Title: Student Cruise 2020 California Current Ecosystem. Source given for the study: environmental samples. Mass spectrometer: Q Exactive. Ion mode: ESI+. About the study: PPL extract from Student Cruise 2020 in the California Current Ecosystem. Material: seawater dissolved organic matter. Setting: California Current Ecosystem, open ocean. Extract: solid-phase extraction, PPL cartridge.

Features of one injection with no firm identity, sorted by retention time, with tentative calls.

{"title": "S1", "precursor_mz": 562.3377, "charge": "1+", "retention_time_s": 637, "msms": [[195.1018, 6.5, "C11H15O3+"], [209.1173, 9.7, "C12H17O3+"], [237.1122, 16.8, "C13H17O4+"], [277.1433, 4.3], [293.1748, 5.5], [331.1540, 44.5], [359.1127, 4.9], [415.1751, 17.9], [471.2379, 14.2], [527.3008, 100.0, "C31H43O7+"]]}
Interpretation: Likely formula C31H44O8 ([M+NH4]+, ion C31H48NO8+). Estimated probability 0.82.

{"title": "S2", "precursor_mz": 322.2953, "charge": "1+", "retention_time_s": 638, "msms": [[85.1017, 18.8, "C6H13+"], [89.0602, 100.0], [107.0706, 5.8, "C4H11O3+"], [133.0860, 31.2], [151.0965, 75.2, "C6H15O4+"], [305.2686, 22.5]]}
Interpretation: Tentatively 2-[2-(2-undecoxyethoxy)ethoxy]ethanol, CCCCCCCCCCCOCCOCCOCCO or a related isomer (C17H36O4, [M+NH4]+). Likely class: Organooxygen compounds. Estimated probability 0.69.
Chance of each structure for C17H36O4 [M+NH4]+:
- 69% 2-[2-(2-undecoxyethoxy)ethoxy]ethanol, CCCCCCCCCCCOCCOCCOCCO
- 7% 2-[2-[2-(9-methyldecoxy)ethoxy]ethoxy]ethanol, CC(C)CCCCCCCCOCCOCCOCCO
- 24% not listed

{"title": "S3", "precursor_mz": 349.2948, "charge": "1+", "retention_time_s": 639, "msms": [[85.1020, 16.6, "C6H13+"], [89.0603, 100.0], [93.0704, 8.2, "C7H9+"], [95.0860, 12.6, "C7H11+"], [107.0861, 10.5, "C8H11+"], [109.1015, 8.3, "C8H13+"], [119.0858, 9.4, "C9H11+"], [121.1014, 10.5, "C9H13+"], [133.0859, 38.7], [133.1016, 9.1, "C10H13+"], [159.1171, 10.5, "C12H15+"], [177.1125, 8.7], [195.1236, 23.9, "C8H19O5+"], [215.1434, 7.5], [233.1535, 75.1], [299.2012, 10.3], [317.2112, 85.4], [331.2248, 11.0]]}
Interpretation: Best ion formula, uncertain: C19H41O5+. Estimated probability 0.74.
Chance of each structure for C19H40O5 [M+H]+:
- 4% 2-[2-[2-[2-(3-methyldecoxy)ethoxy]ethoxy]ethoxy]ethanol, CCCCCCCC(C)CCOCCOCCOCCOCCO
- 4% 2-[2-[2-[2-(4-methyldecoxy)ethoxy]ethoxy]ethoxy]ethanol, CCCCCCC(C)CCCOCCOCCOCCOCCO
- 4% 2-[2-[2-(2-undecoxyethoxy)ethoxy]ethoxy]ethanol, CCCCCCCCCCCOCCOCCOCCOCCO
- 88% not listed

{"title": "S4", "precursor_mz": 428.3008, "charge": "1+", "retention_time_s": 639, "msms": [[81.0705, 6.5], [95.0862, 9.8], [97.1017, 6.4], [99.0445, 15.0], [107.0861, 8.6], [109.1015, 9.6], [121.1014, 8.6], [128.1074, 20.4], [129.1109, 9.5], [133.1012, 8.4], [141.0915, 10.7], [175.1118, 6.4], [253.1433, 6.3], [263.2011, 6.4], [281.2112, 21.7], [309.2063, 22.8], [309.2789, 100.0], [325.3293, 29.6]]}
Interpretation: Composition C23H42NO6+; not identified further.

{"title": "S5", "precursor_mz": 590.4265, "charge": "1+", "retention_time_s": 640, "msms": [[85.1018, 16.5, "C6H13+"], [87.0448, 13.7, "C4H7O2+"], [89.0603, 100.0], [121.0651, 32.9, "C8H9O+"], [131.0707, 5.6, "C6H11O3+"], [133.0861, 65.8], [135.0806, 11.3, "C9H11O+"], [147.0802, 11.8, "C10H11O+"], [149.0961, 15.0, "C10H13O+"], [163.1116, 8.0, "C11H15O+"], [165.0910, 18.7, "C10H13O2+"], [177.1123, 18.2], [209.1171, 7.0, "C12H17O3+"], [247.2058, 22.0, "C17H27O+"], [291.2318, 36.9], [335.2589, 6.0], [447.2601, 7.4, "C22H39O9+"], [573.4001, 10.1, "C31H57O9+"]]}
Interpretation: Tentatively CCCCCCCCCc1ccc(OCCOCCOCCOCCOCCOCCOCCOCCO)cc1 or a related isomer (C31H56O9, [M+NH4]+). Likely class: Phenol ethers. Estimated probability 0.52.
Chance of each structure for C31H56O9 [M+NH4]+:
- 30% CCCCCCCCCc1ccc(OCCOCCOCCOCCOCCOCCOCCOCCO)cc1
- 20% CCCCCCC(C)(C)c1ccc(OCCOCCOCCOCCOCCOCCOCCOCCO)cc1
- 50% not listed

{"title": "S6", "precursor_mz": 367.2479, "charge": "1+", "retention_time_s": 641, "msms": [[153.0546, 6.0, "C8H9O3+"], [209.1172, 88.2, "C12H17O3+"], [237.1121, 100.0, "C13H17O4+"], [255.1226, 27.3], [293.1746, 17.2], [311.1852, 26.3]]}
Interpretation: Likely formula C21H34O5 ([M+H]+, ion C21H35O5+). Estimated probability 0.87.

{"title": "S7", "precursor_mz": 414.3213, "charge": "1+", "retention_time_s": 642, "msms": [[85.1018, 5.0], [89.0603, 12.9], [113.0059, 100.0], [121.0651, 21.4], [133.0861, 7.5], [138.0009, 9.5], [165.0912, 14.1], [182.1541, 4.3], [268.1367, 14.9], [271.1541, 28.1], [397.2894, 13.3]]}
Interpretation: Likely formula C23H40O5 ([M+NH4]+, ion C23H44NO5+). Some main peaks are unassigned, so the spectrum may be mixed.

{"title": "S8", "precursor_mz": 458.3475, "charge": "1+", "retention_time_s": 642, "msms": [[85.1018, 20.4, "C6H13+"], [89.0603, 90.4], [91.0546, 5.7, "C7H7+"], [93.0704, 14.7, "C7H9+"], [121.0651, 100.0, "C8H9O+"], [133.0861, 76.1], [135.0806, 9.7, "C9H11O+"], [147.0805, 13.7, "C10H11O+"], [149.0961, 9.9, "C10H13O+"], [163.1122, 5.2, "C11H15O+"], [165.0912, 59.3, "C10H13O2+"], [177.1125, 10.9], [209.1175, 24.0, "C12H17O3+"], [227.1274, 7.9], [247.2055, 11.2], [291.2318, 20.4], [315.1804, 96.0, "C16H27O6+"], [441.3214, 21.3, "C25H45O6+"]]}
Interpretation: Tentatively CCCCCCCCCc1ccc(OCCOCCOCCOCCOCCO)cc1 or a related isomer (C25H44O6, [M+NH4]+). Likely class: Benzene and substituted derivatives. Estimated probability 0.51.
Chance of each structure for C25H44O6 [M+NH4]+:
- 28% CCCCCCC(C)(C)c1ccc(OCCOCCOCCOCCOCCO)cc1
- 14% CCCCCCCCCc1ccc(OCCOCCOCCOCCOCCO)cc1
- 58% not listed

{"title": "S9", "precursor_mz": 620.3792, "charge": "1+", "retention_time_s": 643, "msms": [[87.0446, 13.3, "C4H7O2+"], [135.0807, 7.4, "C9H11O+"], [147.0807, 9.3, "C10H11O+"], [149.0963, 7.4, "C10H13O+"], [161.0963, 25.6, "C11H13O+"], [181.0502, 9.8, "C9H9O4+"], [191.1067, 16.1, "C12H15O2+"], [207.1008, 11.3], [209.1175, 50.7, "C12H17O3+"], [209.1532, 25.2], [233.1906, 8.7, "C16H25O+"], [237.1123, 100.0, "C13H17O4+"], [247.2056, 8.6, "C17H27O+"], [265.1799, 46.9, "C16H25O3+"], [275.1647, 7.6, "C17H23O3+"], [277.2162, 9.8, "C18H29O2+"], [293.1750, 46.6, "C17H25O4+"], [311.1851, 12.5]]}
Interpretation: Best ion formula, uncertain: C34H54NO9+. Estimated probability 0.55.

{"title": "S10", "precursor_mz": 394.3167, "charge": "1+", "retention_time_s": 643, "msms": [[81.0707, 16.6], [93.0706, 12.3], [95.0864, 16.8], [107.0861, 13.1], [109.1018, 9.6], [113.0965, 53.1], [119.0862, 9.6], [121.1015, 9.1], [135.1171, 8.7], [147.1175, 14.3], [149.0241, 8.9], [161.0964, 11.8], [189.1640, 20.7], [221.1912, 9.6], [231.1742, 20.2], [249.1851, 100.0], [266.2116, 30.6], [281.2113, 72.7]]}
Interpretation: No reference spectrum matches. Ranked ion formulas (unconfirmed): C20H44NO6+ (61% of fragment height). Low-mass fragments fit 147.1175 C11H15+, 135.1171 C10H15+, 121.1015 C9H13+, 119.0862 C9H11+, 113.0965 C7H13O+, 109.1018 C8H13+, 107.0861 C8H11+, 93.0706 C7H9+.

{"title": "S11", "precursor_mz": 391.2481, "charge": "1+", "retention_time_s": 645, "msms": [[83.0498, 20.9, "C5H7O+"], [101.0602, 25.2, "C5H9O2+"], [111.0445, 100.0, "C6H7O2+"], [112.0478, 42.6], [115.0757, 50.5, "C6H11O2+"], [116.0791, 20.2], [129.0549, 56.9, "C6H9O3+"], [130.0582, 22.8], [143.0704, 51.1, "C7H11O3+"], [144.0738, 26.7], [149.0235, 51.5, "C8H5O3+"], [161.0810, 50.3, "C7H13O4+"], [162.0844, 28.4], [164.1517, 15.1], [182.1623, 14.2], [233.1536, 15.3, "C15H21O2+"], [275.1642, 39.1, "C17H23O3+"], [335.1855, 26.5, "C19H27O5+"]]}
Interpretation: Likely formula C23H34O5 ([M+H]+, ion C23H35O5+). A better scan would help confirm this. Estimated probability 0.78.

{"title": "S12", "precursor_mz": 604.3846, "charge": "1+", "retention_time_s": 647, "msms": [[181.0496, 8.8, "C9H9O4+"], [191.1068, 4.7, "C12H15O2+"], [209.1174, 44.1, "C12H17O3+"], [237.1123, 100.0, "C13H17O4+"], [293.1748, 49.7, "C17H25O4+"], [311.1855, 5.8, "C17H27O5+"], [317.1385, 5.8, "C18H21O5+"], [457.2224, 7.6], [475.2334, 6.3, "C26H35O8+"], [513.2852, 20.0]]}
Interpretation: Likely formula C34H50O8 ([M+NH4]+, ion C34H54NO8+). Estimated probability 0.88.

{"title": "S13", "precursor_mz": 609.3402, "charge": "1+", "retention_time_s": 647, "msms": [[333.1674, 13.5, "C17H26NaO5+"], [497.2146, 9.9], [553.2776, 100.0, "C30H42NaO8+"], [609.3400, 32.2, "precursor"]]}
Interpretation: Best ion formula, uncertain: C34H50NaO8+. Estimated probability 0.62.

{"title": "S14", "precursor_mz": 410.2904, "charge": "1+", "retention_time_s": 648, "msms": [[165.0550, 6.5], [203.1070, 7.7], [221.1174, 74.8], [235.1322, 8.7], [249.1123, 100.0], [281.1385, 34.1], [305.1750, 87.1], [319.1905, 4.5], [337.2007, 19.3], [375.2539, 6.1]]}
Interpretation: Likely formula C23H36O5 ([M+NH4]+, ion C23H40NO5+). Some main peaks are unassigned, so the spectrum may be mixed.

{"title": "S15", "precursor_mz": 550.3380, "charge": "1+", "retention_time_s": 649, "msms": [[87.0811, 18.3, "C5H11O+"], [97.0654, 5.6, "C6H9O+"], [149.0963, 5.5, "C10H13O+"], [155.0705, 4.5, "C8H11O3+"], [159.0806, 4.6, "C11H11O+"], [177.0912, 22.0, "C11H13O2+"], [181.0502, 5.2, "C9H9O4+"], [181.1224, 100.0, "C11H17O2+"], [191.1070, 5.4, "C12H15O2+"], [219.1019, 10.1, "C13H15O3+"], [237.1122, 16.9, "C13H17O4+"], [265.1799, 32.8, "C16H25O3+"], [293.1749, 10.9, "C17H25O4+"], [459.2378, 4.3]]}
Interpretation: Likely formula C30H44O8 ([M+NH4]+, ion C30H48NO8+). Estimated probability 0.87.
